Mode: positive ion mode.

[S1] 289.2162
MAJOR, over 30%: 60.0452 81.0705 [C6H9+] 95.0860 [C7H11+] 109.1015 [C8H13+] 121.1012 [C9H13+] 133.1012 [C10H13+] 135.1169 [C10H15+] 149.1328 [C11H17+] 187.1484 [C14H19+] 215.1791 [C16H23+ (loss of C3H6O2)] 243.2110 [C18H27+ (loss of CH2O2)] 270.2791 289.2160 [C19H29O2+ (precursor)]
MODERATE, 10 to 30%: 67.0549 [C5H7+] 69.0705 [C5H9+] 83.0862 [C6H11+] 90.9773 93.0703 [C7H9+] 97.1016 [C7H13+] 105.0702 [C8H9+] 107.0860 [C8H11+] 111.1170 [C8H15+] 119.0857 [C9H11+] 123.1168 [C9H15+] 137.0963 [C9H13O+] 145.1009 [C11H13+] 147.1168 [C11H15+] 161.0594 [C10H9O2+] 161.1326 [C12H17+] 173.1322 [C13H17+] 193.1219 [C12H17O2+ (loss of C7H12)] 207.1380 [C13H19O2+ (loss of C6H10)] 240.2686 252.2693 271.2057 [C19H27O+ (loss of H2O)] 271.2818
Annotation?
Ion formula C19H29O2+; adduct and structure open. tR 5.6 min.

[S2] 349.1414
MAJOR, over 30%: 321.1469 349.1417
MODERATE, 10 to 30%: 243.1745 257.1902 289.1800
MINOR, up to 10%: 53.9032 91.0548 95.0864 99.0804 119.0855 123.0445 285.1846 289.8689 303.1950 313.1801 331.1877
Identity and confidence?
Ion formula C20H22NaO4+; adduct and structure open. Another ion of the same compound would help confirm this. tR 5.3 min.

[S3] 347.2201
MAJOR, over 30%: 165.0911 [C10H13O2+] 203.1067 [C13H15O2+] 219.1013 [C13H15O3+]
MODERATE, 10 to 30%: 149.0962 [C10H13O+] 177.0909 [C11H13O2+] 177.1268 [C12H17O+] 205.1227 [C13H17O2+] 217.1227 [C14H17O2+] 231.1013 [C14H15O3+] 301.1800 [C19H25O3+ (loss of C2H6O)] 311.2000 [C21H27O2+ (loss of 2 H2O)] 329.2096 347.2221 [C21H31O4+ (precursor)]
MINOR, up to 10%: 69.0706 [C5H9+] 81.0706 [C6H9+] 83.0863 [C6H11+] 93.0705 [C7H9+] 95.0861 [C7H11+] 97.1016 [C7H13+] 107.0857 [C8H11+] 121.1020 [C9H13+] 123.0554 133.1016 [C10H13+] 135.0809 [C9H11O+] 135.1171 [C10H15+] 147.1171 [C11H15+] 149.1330 [C11H17+] 159.1170 [C12H15+] 166.0945 175.0754 [C11H11O2+] 175.1121 [C12H15O+] 189.0912 [C12H13O2+] 191.1065 [C12H15O2+] 199.1121 [C14H15O+] 231.1380 [C15H19O2+] 296.1779
Which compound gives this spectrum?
C21H31O4+; most likely C21H30O4 as [M+H]+. No structure assigned. tR 5.5 min.
Structure candidates for C21H30O4 [M+H]+, most likely first: 7'-carboxy-alpha-tocotrienol, CC(=CCCC1(C)CCc2c(C)c(O)c(C)c(C)c2O1)CCC(=O)O: 0.34 | CC(=O)Oc1c(C)c(C)c2c(c1C)CCC(C)(CCCC1(C)CO1)O2: 0.07 | CCOC(=O)C(C)=CCCC1(C)CCc2c(C)c(O)c(C)c(C)c2O1: 0.05 | something else: 0.54

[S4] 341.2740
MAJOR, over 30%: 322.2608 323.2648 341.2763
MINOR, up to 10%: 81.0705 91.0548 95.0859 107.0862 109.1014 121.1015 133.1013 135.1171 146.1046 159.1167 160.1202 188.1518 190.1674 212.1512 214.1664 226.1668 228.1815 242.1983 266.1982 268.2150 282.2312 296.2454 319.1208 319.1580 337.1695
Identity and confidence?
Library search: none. No formula scored well. Small ions: 135.1171 C10H15+, 121.1015 C9H13+, 109.1014 C8H13+, 107.0862 C8H11+, 95.0859 C7H11+. tR 5.8 min.

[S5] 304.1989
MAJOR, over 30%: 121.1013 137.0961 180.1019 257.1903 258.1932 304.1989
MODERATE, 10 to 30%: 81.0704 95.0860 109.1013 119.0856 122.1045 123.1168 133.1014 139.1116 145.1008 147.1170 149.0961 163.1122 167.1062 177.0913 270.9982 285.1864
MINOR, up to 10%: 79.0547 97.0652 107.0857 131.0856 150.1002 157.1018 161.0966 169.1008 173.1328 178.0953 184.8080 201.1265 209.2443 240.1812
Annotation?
Ion formula probably C19H27O3+. The selected precursor is its M+1 isotope peak. tR 5.6 min.

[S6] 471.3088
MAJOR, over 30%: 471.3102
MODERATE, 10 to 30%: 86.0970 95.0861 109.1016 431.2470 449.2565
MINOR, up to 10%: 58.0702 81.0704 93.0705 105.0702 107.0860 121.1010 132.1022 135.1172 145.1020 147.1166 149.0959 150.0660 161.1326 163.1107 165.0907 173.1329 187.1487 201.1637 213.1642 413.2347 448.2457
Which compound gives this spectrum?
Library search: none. No formula scored well. Small ions: 173.1329 C13H17+, 161.1326 C12H17+, 150.0660 C7H8N3O+, 149.0959 C10H13O+, 147.1166 C11H15+, 135.1172 C10H15+, 132.1022 C6H14NO2+, 121.1010 C9H13+, 109.1016 C8H13+, 107.0860 C8H11+, 105.0702 C8H9+, 95.0861 C7H11+, 93.0705 C7H9+, 86.0970 C5H12N+, 81.0704 C6H9+. tR 5.3 min.

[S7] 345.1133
MAJOR, over 30%: 345.1132 [C16H23Cl2N2O2+ (precursor)]
MODERATE, 10 to 30%: 81.0707 [C6H9+] 85.0656 [C5H9O+] 95.0858 [C7H11+] 149.0959 [C10H13O+] 161.1317 165.0914 [C10H13O2+] 266.2471 298.2749
MINOR, up to 10%: 53.9502 86.0688 88.8763 93.0704 [C7H9+] 107.0858 [C8H11+] 108.0332 109.1018 [C8H13+] 119.0856 [C9H11+] 121.1012 [C9H13+] 133.1012 [C10H13+] 135.1175 [C10H15+] 145.1013 [C11H13+] 147.1163 [C11H15+] 162.1353 177.8211 203.1071 [C13H15O2+] 253.1953
What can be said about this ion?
Tentatively CC1(C(=O)NNC(=O)C23CC4CC(CC(C4)C2)C3)CC1(Cl)Cl (C16H22Cl2N2O2, [M+H]+). This scan alone may not settle the call. tR 5.3 min.
Structure candidates for C16H22Cl2N2O2 [M+H]+, most likely first: CC1(C(=O)NNC(=O)C23CC4CC(CC(C4)C2)C3)CC1(Cl)Cl: 0.53 | something else: 0.47

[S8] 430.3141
MAJOR, over 30%: 75.0270 [C3H7S+] 92.0534 [C3H10NS+] 430.3130 [C27H44NOS+ (precursor)]
MODERATE, 10 to 30%: 81.0706 [C6H9+] 135.1167 [C10H15+] 161.1326 [C12H17+] 201.1638 [C15H21+] 339.2674
MINOR, up to 10%: 93.0704 [C7H9+] 95.0861 [C7H11+] 105.0704 [C8H9+] 107.0860 [C8H11+] 109.1017 [C8H13+] 119.0857 [C9H11+] 121.1017 [C9H13+] 133.1013 [C10H13+] 145.1012 [C11H13+] 147.1170 [C11H15+] 149.1326 [C11H17+] 159.1171 [C12H15+] 163.1119 [C11H15O+] 173.1329 [C13H17+] 174.0949 [C8H16NOS+] 175.1485 [C13H19+] 177.1274 [C12H17O+] 185.1326 [C14H17+] 189.1640 [C14H21+] 215.1786 321.2567 382.3112 [C26H40NO+ (loss of CH4S)]
What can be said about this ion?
C27H44NOS+; most likely C27H47NO3S as [M+H-2H2O]+. No structure assigned. tR 5.3 min.
Structure candidates for C27H47NO3S [M+H-2H2O]+, most likely first: CSCCNC(=O)CCC(C)C1CCC2C3C(O)CC4CC(O)CCC4(C)C3CCC12C: 0.24 | CSCCNC(=O)CCC(C)C1CCC2C3CC(O)C4CC(O)CCC4(C)C3CCC12C (in silico): 0.11 | CSCCNC(=O)CCC(C)C1CCC2C3CCC4CC(O)CCC4(C)C3CC(O)C12C: 0.04 | something else: 0.61

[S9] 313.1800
MAJOR, over 30%: 185.0955 [C13H13O+] 267.1732 313.1804 [C20H25O3+ (precursor)]
MODERATE, 10 to 30%: 119.0860 [C9H11+] 171.1170 [C13H15+] 211.1113 [C15H15O+]
MINOR, up to 10%: 57.0675 57.0704 [C4H9+] 81.0705 [C6H9+] 95.0863 [C7H11+] 100.9836 107.0861 [C8H11+] 109.1015 [C8H13+] 121.1013 [C9H13+] 133.1012 [C10H13+] 135.1169 [C10H15+] 145.0643 [C10H9O+] 145.8604 147.0807 [C10H11O+] 157.1012 [C12H13+] 158.1599 159.0799 [C11H11O+] 159.1163 [C12H15+] 197.0953 225.1271 [C16H17O+ (loss of C4H8O2)] 295.1363
Annotation?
Ion formula C20H25O3+; adduct and structure open. tR 5.6 min.

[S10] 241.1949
MAJOR, over 30%: 241.1948 [C18H25+ (precursor)]
MODERATE, 10 to 30%: 119.0855 [C9H11+] 133.1014 [C10H13+] 171.1172 [C13H15+ (loss of C5H10)] 185.1321 [C14H17+ (loss of C4H8)]
MINOR, up to 10%: 55.0550 [C4H7+] 56.9656 95.0863 [C7H11+] 114.8789 145.1005 [C11H13+ (loss of C7H12)] 178.9272 185.0972 199.1479 [C15H19+ (loss of C3H6)]
Annotation?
Likely Tonalide, CC(=O)c1cc2c(cc1C)C(C)(C)C(C)CC2(C)C (C18H26O, [M+H-H2O]+). tR 5.6 min.
Structure candidates for C18H26O [M+H-H2O]+, most likely first: Tonalide, CC(=O)c1cc2c(cc1C)C(C)(C)C(C)CC2(C)C: 0.81 | 1,1,4a,6,7-pentamethyl-3,4,9,9a-tetrahydro-2H-fluoren-9-ol, Cc1cc2c(cc1C)C1(C)CCCC(C)(C)C1C2O: 0.07 | something else: 0.12

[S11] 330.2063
MAJOR, over 30%: 330.2069 [C20H28NO3+ (precursor)]
MODERATE, 10 to 30%: 202.1231 [C13H16NO+] 284.2006 [C19H26NO+ (loss of CH2O2)]
MINOR, up to 10%: 121.1013 [C9H13+] 152.0954 203.1064 [C13H15O2+] 244.0615 285.1864
Annotation?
C20H28NO3+; most likely C20H27NO3 as [M+H]+. No structure assigned. tR 5.9 min.

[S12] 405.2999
MAJOR, over 30%: 81.0705 [C6H9+] 133.1015 [C10H13+] 159.1168 [C12H15+] 161.1329 [C12H17+] 173.1324 [C13H17+] 337.2531 [C24H33O+ (loss of CH8O3)] 369.2787 [C25H37O2+ (loss of 2 H2O)] 387.2880
MODERATE, 10 to 30%: 67.0549 [C5H7+] 93.0704 [C7H9+] 95.0861 [C7H11+] 105.0703 [C8H9+] 107.0860 [C8H11+] 115.0757 [C6H11O2+] 119.0857 [C9H11+] 121.1012 [C9H13+] 131.0857 [C10H11+] 135.1169 [C10H15+] 145.1014 [C11H13+] 147.1168 [C11H15+] 149.1323 [C11H17+] 157.1012 [C12H13+] 171.1163 [C13H15+] 175.1479 [C13H19+] 177.1270 [C12H17O+] 199.1483 [C15H19+] 213.1632 [C16H21+] 319.2422 [C24H31+ (loss of CH10O4)] 355.2650 370.2809
MINOR, up to 10%: 55.0551 [C4H7+] 83.0860 [C6H11+] 135.0808 [C9H11O+] 185.1321 [C14H17+] 187.1480 [C14H19+] 209.1523
What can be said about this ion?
Likely COC(=O)CCC(C)C1CCC2C3CC(=O)C4CC(O)CCC4(C)C3CCC12C or a close isomer (C25H40O4, [M+H]+). Class: Steroids and steroid derivatives. tR 5.6 min.
Structure candidates for C25H40O4 [M+H]+, most likely first: COC(=O)CCC(C)C1CCC2C3CC(=O)C4CC(O)CCC4(C)C3CCC12C: 0.10 | COC(=O)CCC(C)C1CCC2C3C(=O)CC4CC(O)CCC4(C)C3CCC12C: 0.10 | COC(=O)CCC(C)C1CCC2C3CCC4CC(O)CCC4(C)C34OC4CC12C: 0.06 | COC(=O)CCC(C)C1CCC2C3CCC4COC(=O)CCC4(C)C3CCC12C: 0.03 | COC(=O)CCC(C)C1CCC2C3CCC4CC(=O)CCC4(C)C3CC(O)C12C: 0.03 | something else: 0.68

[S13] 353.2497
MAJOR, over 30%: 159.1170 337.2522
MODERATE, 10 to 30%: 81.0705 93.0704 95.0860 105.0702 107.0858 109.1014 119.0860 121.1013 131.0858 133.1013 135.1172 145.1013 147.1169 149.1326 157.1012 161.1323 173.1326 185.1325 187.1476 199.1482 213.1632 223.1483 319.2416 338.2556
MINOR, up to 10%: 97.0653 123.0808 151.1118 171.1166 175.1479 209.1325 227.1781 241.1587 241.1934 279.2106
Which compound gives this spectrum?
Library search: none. No formula scored well. Small ions: 161.1323 C12H17+, 151.1118 C10H15O+, 149.1326 C11H17+, 147.1169 C11H15+, 145.1013 C11H13+, 135.1172 C10H15+, 133.1013 C10H13+, 131.0858 C10H11+, 123.0808 C8H11O+, 121.1013 C9H13+, 119.0860 C9H11+, 109.1014 C8H13+, 107.0858 C8H11+, 105.0702 C8H9+, 97.0653 C6H9O+, 95.0860 C7H11+, 93.0704 C7H9+, 81.0705 C6H9+. tR 5.3 min.

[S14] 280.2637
MAJOR, over 30%: 280.2632 [C18H34NO+ (precursor)]
MODERATE, 10 to 30%: 55.0551 [C4H7+] 56.0503 [C3H6N+] 67.0550 [C5H7+] 69.0706 [C5H9+] 81.0705 [C6H9+] 83.0862 [C6H11+] 95.0860 [C7H11+] 107.0860 [C8H11+] 109.1016 [C8H13+] 121.1013 [C9H13+] 250.2523 [C17H32N+ (loss of CH2O)]
MINOR, up to 10%: 57.0706 [C4H9+] 60.0453 [C2H6NO+] 71.0861 [C5H11+] 79.0546 [C6H7+] 82.0739 83.0495 [C5H7O+] 93.0704 [C7H9+] 97.1018 [C7H13+] 105.0705 [C8H9+] 119.0861 [C9H11+] 123.1170 [C9H15+] 125.1325 [C9H17+] 131.0859 [C10H11+] 133.1012 [C10H13+] 135.1170 [C10H15+] 161.0458 161.1334 245.2264 [C18H29+ (loss of H2O + NH3)] 262.2527 [C18H32N+ (loss of H2O)]
What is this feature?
Tentatively the lipid SPB 18:2;O2 (C18H35NO2, [M+H-H2O]+). tR 5.5 min.

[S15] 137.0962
MAJOR, over 30%: 137.0962 [C9H13O+ (precursor)]
MODERATE, 10 to 30%: 81.0706 [C6H9+ (loss of C3H4O)] 95.0861 [C7H11+ (loss of C2H2O)] 109.1015 [C8H13+ (loss of CO)] 122.0727 [C8H10O+•]
MINOR, up to 10%: 55.9352 67.0549 [C5H7+ (loss of C4H6O)] 79.0548 [C6H7+ (loss of C3H6O)] 88.9689 91.0547 [C7H7+ (loss of C2H6O)] 93.0700 [C7H9+ (loss of C2H4O)] 95.0495 [C6H7O+ (loss of C3H6)] 96.0447 109.0650 [C7H9O+ (loss of C2H4)] 119.0858 [C9H11+ (loss of H2O)] 122.0363 128.9509 135.0808
What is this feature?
C9H13O+; most likely C9H12O as [M+H]+. No structure assigned. tR 5.9 min.
Structure candidates for C9H12O [M+H]+, most likely first: 2,4,4-trimethylcyclohexa-2,5-dien-1-one, CC1=CC(C)(C)C=CC1=O: 0.22 | 2,3,6-Trimethylphenol, Cc1ccc(C)c(O)c1C: 0.15 | 2,3,5-trimethylphenol, Cc1cc(C)c(C)c(O)c1: 0.09 | 2,3,4-trimethylcyclohexa-2,5-dien-1-one, CC1=C(C)C(C)C=CC1=O: 0.06 | 3,4,5-trimethylphenol, Cc1cc(O)cc(C)c1C: 0.06 | something else: 0.42

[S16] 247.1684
MAJOR, over 30%: 119.0857 [C9H11+] 124.0870 187.1479 [C14H19+ (loss of C2H4O2)] 247.1690 [C16H23O2+ (precursor)]
MODERATE, 10 to 30%: 81.0704 [C6H9+] 95.0859 [C7H11+] 105.0704 [C8H9+] 107.0859 [C8H11+] 109.1013 [C8H13+] 133.1013 [C10H13+] 145.1011 [C11H13+] 147.1165 [C11H15+] 159.1167 [C12H15+ (loss of C4H8O2)] 169.1013 [C13H13+ (loss of C3H10O2)] 185.1322 [C14H17+ (loss of C2H6O2)] 201.1630 211.1477 [C16H19+ (loss of 2 H2O)] 229.1579
MINOR, up to 10%: 55.0549 [C4H7+] 79.0549 [C6H7+] 83.0497 [C5H7O+] 85.0651 [C5H9O+] 91.0544 [C7H7+] 93.0701 [C7H9+] 99.0444 [C5H7O2+] 101.0601 [C5H9O2+] 111.9884 131.0855 [C10H11+] 135.1165 [C10H15+] 159.0805 [C11H11O+ (loss of C5H12O)] 183.1163 [C14H15+ (loss of C2H8O2)] 187.1117 [C13H15O+ (loss of C3H8O)] 191.1065 [C12H15O2+ (loss of C4H8)] 201.1275 [C14H17O+ (loss of C2H6O)] 220.2582 225.1319
Best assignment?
Ion formula C16H23O2+; adduct and structure open. tR 5.7 min.

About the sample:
Sample origin: Rattus norvegicus
Instrument: Q Exactive
Strain: Sprague Dawley
Extract: methanol-water methanol-water (1:1)
Material: feces
Time: time point 2
Treatment: prebiotic diet (GOS and polydextrose)
Latitude and longitude as deposited: 42.06 N, 87.67 W
Method: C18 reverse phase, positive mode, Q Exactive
Study: ONR Primary - Stool and Plasma
MassIVE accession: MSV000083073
